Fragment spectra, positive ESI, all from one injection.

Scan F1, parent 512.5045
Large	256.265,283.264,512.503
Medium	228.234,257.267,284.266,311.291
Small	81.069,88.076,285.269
Tentative composition C32H66NO3+. A better scan would help confirm this. Observed at 6.7 min.

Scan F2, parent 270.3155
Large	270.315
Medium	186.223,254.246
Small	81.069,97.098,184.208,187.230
The ion is C18H40N+. A better scan would help confirm this. Observed at 6.8 min.
Peak assignments: 186.223 = C12H28N+ loss of C6H12 | 270.315 = C18H40N+ (precursor)

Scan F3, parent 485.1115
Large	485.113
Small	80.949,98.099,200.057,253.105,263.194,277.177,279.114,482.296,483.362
The ion is C23H21F3N2NaO3S+. Another ion of the same compound would help confirm this. Observed at 6.8 min.

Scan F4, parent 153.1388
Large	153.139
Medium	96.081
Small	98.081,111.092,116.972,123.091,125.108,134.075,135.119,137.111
The ion is C9H17N2+. A better scan would help confirm this. Observed at 6.8 min.
Peak assignments: 96.081 = C6H10N+ loss of C3H7N | 111.092 = C6H11N2+ loss of C3H6 | 123.091 = C7H11N2+ loss of C2H6 | 125.108 = C7H13N2+ loss of C2H4 | 153.139 = C9H17N2+ (precursor)

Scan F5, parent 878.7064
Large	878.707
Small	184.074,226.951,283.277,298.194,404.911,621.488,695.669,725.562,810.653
Tentative composition C49H98N3NaO6P+. Another ion of the same compound would help confirm this. Observed at 6.8 min.

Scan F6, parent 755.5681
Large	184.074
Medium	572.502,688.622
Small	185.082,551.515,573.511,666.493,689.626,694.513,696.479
Tentative composition C42H80N2O7P+. Observed at 6.8 min.
Peak assignments: 184.074 = C5H15NO4P+ | 572.502 = C37H66NO3+ | 694.513 = C40H73NO6P+ loss of C2H7NO

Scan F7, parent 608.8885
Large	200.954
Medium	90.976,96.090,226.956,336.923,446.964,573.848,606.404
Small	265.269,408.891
Likely inorganic or metal-containing ion. A better scan would help confirm this. Observed at 6.8 min.

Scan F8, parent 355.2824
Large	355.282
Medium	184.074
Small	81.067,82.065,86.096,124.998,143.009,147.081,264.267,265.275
Low-mass fragments fit 86.096 C5H12N+, 82.065 C5H8N+. Observed at 6.7 min.

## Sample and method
Instrument: maXis
Run details: method: polar C18 reverse phase, positive ESI, maXis Q-ToF; run type: pooled QC
Study: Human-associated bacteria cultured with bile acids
